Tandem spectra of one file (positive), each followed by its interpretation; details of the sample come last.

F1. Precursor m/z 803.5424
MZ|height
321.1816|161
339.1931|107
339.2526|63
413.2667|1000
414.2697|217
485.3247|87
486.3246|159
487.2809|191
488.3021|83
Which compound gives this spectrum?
Ion formula probably C48H76NaO8+. This scan alone may not settle the call. tR 5.0 min.
Annotated peaks: 487.2809: C30H40NaO4+; 339.1931: C20H28NaO3+; 321.1816: C20H26NaO2+

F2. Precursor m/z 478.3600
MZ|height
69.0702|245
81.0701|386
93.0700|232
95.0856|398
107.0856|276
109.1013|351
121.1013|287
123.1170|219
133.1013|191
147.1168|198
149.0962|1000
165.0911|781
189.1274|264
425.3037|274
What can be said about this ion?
Small ions: 147.1168 C11H15+, 133.1013 C10H13+, 123.1170 C9H15+, 121.1013 C9H13+, 109.1013 C8H13+, 107.0856 C8H11+, 95.0856 C7H11+, 93.0700 C7H9+, 81.0701 C6H9+, 69.0702 C5H9+. tR 4.9 min.

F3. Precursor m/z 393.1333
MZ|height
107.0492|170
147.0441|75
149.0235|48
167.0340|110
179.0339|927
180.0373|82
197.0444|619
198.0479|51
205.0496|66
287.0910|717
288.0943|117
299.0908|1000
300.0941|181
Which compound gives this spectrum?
[M+H]+ of C23H20O6; a weak lead is methylphelligrin A, COc1cc2c(c(O)c1Cc1ccccc1O)C(=O)CC(c1ccc(O)cc1)O2 or something close to it. tR 4.9 min.
Annotated peaks: 299.0908: C17H15O5+; 287.0910: C16H15O5+; 205.0496: C11H9O4+; 197.0444: C9H9O5+; 179.0339: C9H7O4+; 167.0340: C8H7O4+; 149.0235: C8H5O3+; 147.0441: C9H7O2+; 107.0492: C7H7O+
Chance of each structure for C23H20O6 [M+H]+: COc1cc(O)c(Cc2ccccc2O)c(O)c1C(=O)C=Cc1ccc(O)cc1, p=0.17; methylphelligrin A, COc1cc2c(c(O)c1Cc1ccccc1O)C(=O)CC(c1ccc(O)cc1)O2, p=0.14; Methylphelligrin B, COc1cc(O)c2c(c1Cc1ccccc1O)OC(c1ccc(O)cc1)CC2=O, p=0.11; COc1cc(O)c(Cc2ccccc2O)c2c1C(=O)CC(c1ccc(O)cc1)O2 (in silico), p=0.10; something else, p=0.48

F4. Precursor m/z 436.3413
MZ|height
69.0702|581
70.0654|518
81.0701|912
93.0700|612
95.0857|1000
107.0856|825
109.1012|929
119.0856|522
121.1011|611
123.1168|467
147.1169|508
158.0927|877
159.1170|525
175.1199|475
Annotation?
Candidate ion formulas, none certain: C26H46NO4+, score 0.73. The first would be C26H45NO4 as [M+H]+. Under C26H46NO4+: fragments: 159.1170 C12H15+, 147.1169 C11H15+, 123.1168 C9H15+, 121.1011 C9H13+, 119.0856 C9H11+, 109.1012 C8H13+, 107.0856 C8H11+, 95.0857 C7H11+, 93.0700 C7H9+, 81.0701 C6H9+, 70.0654 C4H8N+, 69.0702 C5H9+. tR 5.0 min.

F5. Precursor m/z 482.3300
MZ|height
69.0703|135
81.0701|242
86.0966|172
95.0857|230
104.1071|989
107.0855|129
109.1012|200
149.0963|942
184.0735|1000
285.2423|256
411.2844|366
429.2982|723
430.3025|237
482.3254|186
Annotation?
Small ions: 109.1012 C8H13+, 107.0855 C8H11+, 104.1071 C5H14NO+, 95.0857 C7H11+, 86.0966 C5H12N+, 81.0701 C6H9+, 69.0703 C5H9+. Often a marker: 104.1071 (choline); isomers are possible. tR 5.0 min.

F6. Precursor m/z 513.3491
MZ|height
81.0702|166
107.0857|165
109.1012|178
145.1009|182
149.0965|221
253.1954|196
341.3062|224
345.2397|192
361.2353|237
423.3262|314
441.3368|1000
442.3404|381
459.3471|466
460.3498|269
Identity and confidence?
Small ions: 145.1009 C11H13+, 109.1012 C8H13+, 107.0857 C8H11+, 81.0702 C6H9+. tR 4.9 min.

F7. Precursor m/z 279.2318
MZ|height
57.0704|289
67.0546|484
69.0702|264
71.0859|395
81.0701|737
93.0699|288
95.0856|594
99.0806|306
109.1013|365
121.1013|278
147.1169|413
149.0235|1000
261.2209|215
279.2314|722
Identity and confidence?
The ion is C18H31O2+. tR 4.9 min.
Annotated peaks: 279.2314: C18H31O2+ (precursor); 261.2209: C18H29O+; 147.1169: C11H15+; 121.1013: C9H13+; 109.1013: C8H13+; 99.0806: C6H11O+; 95.0856: C7H11+; 93.0699: C7H9+; 81.0701: C6H9+; 71.0859: C5H11+; 69.0702: C5H9+; 67.0546: C5H7+; 57.0704: C4H9+

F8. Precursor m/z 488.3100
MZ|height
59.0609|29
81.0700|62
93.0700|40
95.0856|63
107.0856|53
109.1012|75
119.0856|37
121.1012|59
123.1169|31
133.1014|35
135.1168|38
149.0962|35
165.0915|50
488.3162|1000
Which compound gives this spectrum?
Small ions: 135.1168 C10H15+, 133.1014 C10H13+, 123.1169 C9H15+, 121.1012 C9H13+, 119.0856 C9H11+, 109.1012 C8H13+, 107.0856 C8H11+, 95.0856 C7H11+, 93.0700 C7H9+, 81.0700 C6H9+, 59.0609 C2H7N2+. tR 5.1 min.

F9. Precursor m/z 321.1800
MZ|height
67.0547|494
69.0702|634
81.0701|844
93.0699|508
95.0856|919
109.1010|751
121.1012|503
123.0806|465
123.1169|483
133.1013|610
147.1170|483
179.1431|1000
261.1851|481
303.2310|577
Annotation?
Small ions: 147.1170 C11H15+, 133.1013 C10H13+, 123.1169 C9H15+, 121.1012 C9H13+, 109.1010 C8H13+, 95.0856 C7H11+, 93.0699 C7H9+, 81.0701 C6H9+, 69.0702 C5H9+, 67.0547 C5H7+. Candidate ion formulas, none certain: C17H25N2O4+, score 0.22. tR 5.1 min.

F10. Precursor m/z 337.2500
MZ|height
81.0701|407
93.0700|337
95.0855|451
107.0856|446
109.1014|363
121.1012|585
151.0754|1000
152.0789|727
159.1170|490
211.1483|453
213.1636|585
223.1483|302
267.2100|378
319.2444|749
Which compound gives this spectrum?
Ion formula probably C24H33O+. May be an in-source fragment. tR 5.0 min.
Annotated peaks: 319.2444: C24H31+; 267.2100: C20H27+; 223.1483: C17H19+; 213.1636: C16H21+; 211.1483: C16H19+; 159.1170: C12H15+; 121.1012: C9H13+; 109.1014: C8H13+; 107.0856: C8H11+; 95.0855: C7H11+; 93.0700: C7H9+; 81.0701: C6H9+

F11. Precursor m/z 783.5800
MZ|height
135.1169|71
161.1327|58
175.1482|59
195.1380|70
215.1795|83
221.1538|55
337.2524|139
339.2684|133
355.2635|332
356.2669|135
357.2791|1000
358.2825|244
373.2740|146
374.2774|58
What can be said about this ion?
[M+H]+ of C48H78O8; a weak lead is CC(CCC(=O)O)C1CCC2C3C(O)CC4CC(OC(=O)CCC(C)C5CCC6C7C(O)CC8CC(O)CCC8(C)C7CC(O)C56C)CCC4(C)C3CCC12C or something close to it. tR 5.0 min.
Annotated peaks: 373.2740: C24H37O3+; 357.2791: C24H37O2+; 355.2635: C24H35O2+; 339.2684: C24H35O+; 337.2524: C24H33O+; 221.1538: C14H21O2+; 215.1795: C16H23+; 195.1380: C12H19O2+; 175.1482: C13H19+; 161.1327: C12H17+; 135.1169: C10H15+
Chance of each structure for C48H78O8 [M+H]+: CC(CCC(=O)O)C1CCC2C3C(O)CC4CC(OC(=O)CCC(C)C5CCC6C7C(O)CC8CC(O)CCC8(C)C7CC(O)C56C)CCC4(C)C3CCC12C, p=0.38; CC(CCC(=O)OC1CCC2(C)C(C1)CC(O)C1C2CC(O)C2(C)C(C(C)CCC(=O)O)CCC12)C1CCC2C3CCC4CC(O)CCC4(C)C3CC(O)C12C, p=0.10; CC(CCC(=O)OC1CCC2(C)C(C1)CC(O)C1C2CC(O)C2(C)C(C(C)CCC(=O)O)CCC12)C1CCC2C3C(O)CC4CC(O)CCC4(C)C3CCC12C, p=0.07; something else, p=0.45

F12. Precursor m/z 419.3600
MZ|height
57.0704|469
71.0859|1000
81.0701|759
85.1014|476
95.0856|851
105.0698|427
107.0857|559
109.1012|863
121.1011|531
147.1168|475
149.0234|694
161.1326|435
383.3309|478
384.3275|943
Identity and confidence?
Small ions: 161.1326 C12H17+, 147.1168 C11H15+, 121.1011 C9H13+, 109.1012 C8H13+, 107.0857 C8H11+, 105.0698 C8H9+, 95.0856 C7H11+, 85.1014 C6H13+, 81.0701 C6H9+, 71.0859 C5H11+, 57.0704 C4H9+. tR 4.9 min.

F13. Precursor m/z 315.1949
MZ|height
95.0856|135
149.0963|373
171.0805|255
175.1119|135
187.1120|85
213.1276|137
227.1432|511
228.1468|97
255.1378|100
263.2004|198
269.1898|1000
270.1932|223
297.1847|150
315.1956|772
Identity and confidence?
[M+H]+ of C20H26O3; a weak lead is CC(C)c1ccc2c(c1)C(=O)CC1C(C)(C(=O)O)CCCC21C or something close to it. tR 4.9 min.
Annotated peaks: 315.1956: C20H27O3+ (precursor); 297.1847: C20H25O2+; 269.1898: C19H25O+; 255.1378: C17H19O2+; 227.1432: C16H19O+; 213.1276: C15H17O+; 187.1120: C13H15O+; 175.1119: C12H15O+; 171.0805: C12H11O+; 149.0963: C10H13O+; 95.0856: C7H11+
Chance of each structure for C20H26O3 [M+H]+: CC(C)c1ccc2c(c1)C(=O)CC1C(C)(C(=O)O)CCCC21C, p=0.49; CC(C)c1cc2c(cc1O)C1(C)CCCC3(C)C(=O)OC(C2)C31, p=0.06; CC(C)c1cc2c(cc1O)C13CCCC(C)(COC1=O)C3CC2, p=0.04; something else, p=0.41

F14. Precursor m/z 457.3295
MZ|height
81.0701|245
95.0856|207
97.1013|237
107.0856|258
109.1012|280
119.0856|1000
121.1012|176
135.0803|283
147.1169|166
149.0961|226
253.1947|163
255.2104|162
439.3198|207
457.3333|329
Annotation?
Ion formula probably C29H45O4+. This scan alone may not settle the call. tR 4.8 min.
Annotated peaks: 457.3333: C29H45O4+ (precursor); 439.3198: C29H43O3+; 255.2104: C19H27+; 253.1947: C19H25+; 149.0961: C10H13O+; 147.1169: C11H15+; 135.0803: C9H11O+; 121.1012: C9H13+; 119.0856: C9H11+; 109.1012: C8H13+; 107.0856: C8H11+; 97.1013: C7H13+; 95.0856: C7H11+; 81.0701: C6H9+

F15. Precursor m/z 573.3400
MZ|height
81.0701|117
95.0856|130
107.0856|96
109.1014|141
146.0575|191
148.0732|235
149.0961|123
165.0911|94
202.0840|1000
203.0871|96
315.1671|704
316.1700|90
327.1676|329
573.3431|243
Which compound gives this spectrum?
Small ions: 109.1014 C8H13+, 107.0856 C8H11+, 95.0856 C7H11+, 81.0701 C6H9+. tR 5.0 min.

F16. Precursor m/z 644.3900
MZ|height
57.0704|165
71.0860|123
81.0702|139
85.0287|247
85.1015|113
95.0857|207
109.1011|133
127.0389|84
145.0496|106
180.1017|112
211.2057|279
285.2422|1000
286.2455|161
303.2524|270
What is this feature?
Ion formula probably C29H58NO14+. tR 4.9 min.
Annotated peaks: 303.2524: C17H35O4+; 285.2422: C17H33O3+; 211.2057: C14H27O+; 180.1017: C10H14NO2+; 145.0496: C6H9O4+; 127.0389: C6H7O3+; 109.1011: C8H13+; 95.0857: C7H11+; 85.1015: C6H13+; 85.0287: C4H5O2+; 81.0702: C6H9+; 71.0860: C5H11+; 57.0704: C4H9+

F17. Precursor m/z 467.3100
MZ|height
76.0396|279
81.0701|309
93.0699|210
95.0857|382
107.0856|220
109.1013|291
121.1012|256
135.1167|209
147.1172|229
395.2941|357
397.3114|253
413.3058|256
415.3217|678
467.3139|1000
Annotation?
Small ions: 147.1172 C11H15+, 135.1167 C10H15+, 121.1012 C9H13+, 109.1013 C8H13+, 107.0856 C8H11+, 95.0857 C7H11+, 93.0699 C7H9+, 81.0701 C6H9+, 76.0396 C2H6NO2+. tR 4.9 min.

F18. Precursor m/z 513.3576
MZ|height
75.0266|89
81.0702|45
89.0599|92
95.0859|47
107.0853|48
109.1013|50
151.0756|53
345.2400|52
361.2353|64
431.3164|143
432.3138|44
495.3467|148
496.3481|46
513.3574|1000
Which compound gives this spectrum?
Ion formula probably C32H49O5+. This scan alone may not settle the call. tR 5.0 min.
Annotated peaks: 513.3574: C32H49O5+ (precursor); 495.3467: C32H47O4+; 431.3164: C27H43O4+; 361.2353: C22H33O4+; 151.0756: C9H11O2+; 109.1013: C8H13+; 107.0853: C8H11+; 95.0859: C7H11+; 81.0702: C6H9+
Chance of each structure for C32H48O5 [M+H]+: AKBA, CC(=O)OC1CCC2(C)C(CCC3(C)C2C(=O)C=C2C4C(C)C(C)CCC4(C)CCC23C)C1(C)C(=O)O, p=0.25; something else, p=0.75

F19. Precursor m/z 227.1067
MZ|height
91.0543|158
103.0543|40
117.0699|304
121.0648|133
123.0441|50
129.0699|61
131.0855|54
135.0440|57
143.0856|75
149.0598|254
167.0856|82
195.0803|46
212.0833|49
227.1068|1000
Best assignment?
Tentatively Pinosylvin methyl ether, COc1cc(O)cc(C=Cc2ccccc2)c1 (C15H14O2, [M+H]+). tR 4.8 min.
Annotated peaks: 227.1068: C15H15O2+ (precursor); 212.0833: C14H12O2+•; 195.0803: C14H11O+; 167.0856: C13H11+; 149.0598: C9H9O2+; 143.0856: C11H11+; 135.0440: C8H7O2+; 131.0855: C10H11+; 129.0699: C10H9+; 123.0441: C7H7O2+; 121.0648: C8H9O+; 117.0699: C9H9+; 103.0543: C8H7+; 91.0543: C7H7+
Chance of each structure for C15H14O2 [M+H]+: Pinosylvin methyl ether, COc1cc(O)cc(C=Cc2ccccc2)c1, p=0.65; C=C1C(OC)=CC(=O)C1C=Cc1ccccc1, p=0.04; 5-methoxy-2-[(E)-2-phenylethenyl]phenol, COc1ccc(C=Cc2ccccc2)c(O)c1, p=0.03; something else, p=0.28

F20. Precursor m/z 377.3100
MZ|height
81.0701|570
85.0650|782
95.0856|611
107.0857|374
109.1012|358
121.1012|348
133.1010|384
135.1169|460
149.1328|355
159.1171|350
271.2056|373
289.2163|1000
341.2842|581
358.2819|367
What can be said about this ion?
Small ions: 159.1171 C12H15+, 149.1328 C11H17+, 135.1169 C10H15+, 133.1010 C10H13+, 121.1012 C9H13+, 109.1012 C8H13+, 107.0857 C8H11+, 95.0856 C7H11+, 81.0701 C6H9+. tR 4.8 min.

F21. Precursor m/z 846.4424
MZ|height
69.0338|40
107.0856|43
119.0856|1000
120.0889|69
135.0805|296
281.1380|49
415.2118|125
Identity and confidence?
Ion formula probably C48H64NO12+. This ion alone may not settle the call. tR 4.9 min.
Annotated peaks: 415.2118: C24H31O6+; 281.1380: C15H21O5+; 135.0805: C9H11O+; 119.0856: C9H11+; 107.0856: C8H11+; 69.0338: C4H5O+

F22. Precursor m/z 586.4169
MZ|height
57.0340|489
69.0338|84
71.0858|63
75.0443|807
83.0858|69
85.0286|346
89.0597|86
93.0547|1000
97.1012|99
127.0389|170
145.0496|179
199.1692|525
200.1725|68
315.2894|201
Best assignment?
C28H60NO11+; most likely C28H56O11 as [M+NH4]+. No structure assigned. tR 5.1 min.
Annotated peaks: 315.2894: C19H39O3+; 199.1692: C12H23O2+; 145.0496: C6H9O4+; 127.0389: C6H7O3+; 97.1012: C7H13+; 93.0547: C3H9O3+; 89.0597: C4H9O2+; 85.0286: C4H5O2+; 83.0858: C6H11+; 75.0443: C3H7O2+; 71.0858: C5H11+; 69.0338: C4H5O+; 57.0340: C3H5O+

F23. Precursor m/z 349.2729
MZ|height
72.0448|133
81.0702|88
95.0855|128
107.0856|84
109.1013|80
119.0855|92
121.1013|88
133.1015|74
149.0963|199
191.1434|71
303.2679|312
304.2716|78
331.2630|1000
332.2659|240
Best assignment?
C22H37O3+; most likely C22H36O3 as [M+H]+. No structure assigned. tR 5.1 min.
Annotated peaks: 331.2630: C22H35O2+; 303.2679: C21H35O+; 191.1434: C13H19O+; 149.0963: C10H13O+; 133.1015: C10H13+; 121.1013: C9H13+; 119.0855: C9H11+; 109.1013: C8H13+; 107.0856: C8H11+; 95.0855: C7H11+; 81.0702: C6H9+

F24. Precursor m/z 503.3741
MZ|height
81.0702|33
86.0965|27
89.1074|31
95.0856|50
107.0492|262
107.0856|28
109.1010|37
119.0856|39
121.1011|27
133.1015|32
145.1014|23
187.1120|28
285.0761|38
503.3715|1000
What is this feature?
Small ions: 145.1014 C11H13+, 133.1015 C10H13+, 121.1011 C9H13+, 119.0856 C9H11+, 109.1010 C8H13+, 107.0856 C8H11+, 95.0856 C7H11+, 89.1074 C4H13N2+, 86.0965 C5H12N+, 81.0702 C6H9+. tR 4.8 min.

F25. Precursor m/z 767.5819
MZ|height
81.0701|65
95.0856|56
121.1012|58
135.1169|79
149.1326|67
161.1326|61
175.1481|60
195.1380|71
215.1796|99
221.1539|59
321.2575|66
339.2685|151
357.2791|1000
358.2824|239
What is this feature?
[M+H]+ of C48H78O7; a weak lead is CC(CCC(=O)OC1CCC2(C)C(CCC3C2CC(O)C2(C)C(C(C)CCC(=O)O)CCC32)C1)C1CCC2C3CCC4CC(O)CCC4(C)C3CC(O)C12C or something close to it. Class: Steroids and steroid derivatives. tR 5.0 min.
Annotated peaks: 357.2791: C24H37O2+; 339.2685: C24H35O+; 321.2575: C24H33+; 221.1539: C14H21O2+; 215.1796: C16H23+; 195.1380: C12H19O2+; 175.1481: C13H19+; 161.1326: C12H17+; 149.1326: C11H17+; 135.1169: C10H15+; 121.1012: C9H13+; 95.0856: C7H11+; 81.0701: C6H9+

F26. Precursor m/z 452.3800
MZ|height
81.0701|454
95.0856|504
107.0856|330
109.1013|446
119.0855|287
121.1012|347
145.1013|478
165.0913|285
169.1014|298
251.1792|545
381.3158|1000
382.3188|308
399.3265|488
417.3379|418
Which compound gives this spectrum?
Small ions: 169.1014 C13H13+, 145.1013 C11H13+, 121.1012 C9H13+, 119.0855 C9H11+, 109.1013 C8H13+, 107.0856 C8H11+, 95.0856 C7H11+, 81.0701 C6H9+. tR 4.9 min.

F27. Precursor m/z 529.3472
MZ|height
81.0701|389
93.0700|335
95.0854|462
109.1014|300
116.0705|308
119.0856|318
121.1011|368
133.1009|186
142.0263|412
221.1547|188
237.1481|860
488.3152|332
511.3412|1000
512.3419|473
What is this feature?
Small ions: 133.1009 C10H13+, 121.1011 C9H13+, 119.0856 C9H11+, 116.0705 C5H10NO2+, 109.1014 C8H13+, 95.0854 C7H11+, 93.0700 C7H9+, 81.0701 C6H9+. tR 4.9 min.

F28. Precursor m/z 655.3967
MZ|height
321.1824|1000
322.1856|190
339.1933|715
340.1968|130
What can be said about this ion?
Ion formula probably C40H56NaO6+. tR 5.0 min.
Annotated peaks: 339.1933: C20H28NaO3+; 321.1824: C20H26NaO2+

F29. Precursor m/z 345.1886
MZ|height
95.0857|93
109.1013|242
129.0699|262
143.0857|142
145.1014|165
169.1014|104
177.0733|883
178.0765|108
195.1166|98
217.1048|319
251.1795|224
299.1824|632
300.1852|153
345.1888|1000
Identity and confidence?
C21H29O2S+; most likely C21H28O2S as [M+H]+. No structure assigned. tR 4.9 min.
Annotated peaks: 345.1888: C21H29O2S+ (precursor); 299.1824: C20H27S+; 251.1795: C19H23+; 217.1048: C14H17S+; 195.1166: C15H15+; 177.0733: C11H13S+; 169.1014: C13H13+; 145.1014: C11H13+; 143.0857: C11H11+; 129.0699: C10H9+; 109.1013: C8H13+; 95.0857: C7H11+

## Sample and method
Sample origin: Rattus norvegicus
Instrument: Q Exactive
Study design: Fecal metabolomics of male Sprague Dawley rats fed a control diet or a prebiotic diet (galactooligosaccharides and polydextrose) over several weeks. Samples were collected at two research sites, alongside environmental and blank controls.
Run details: material: feces
Study: ONR RatStudy
Keywords: Sleep Deprivation
MassIVE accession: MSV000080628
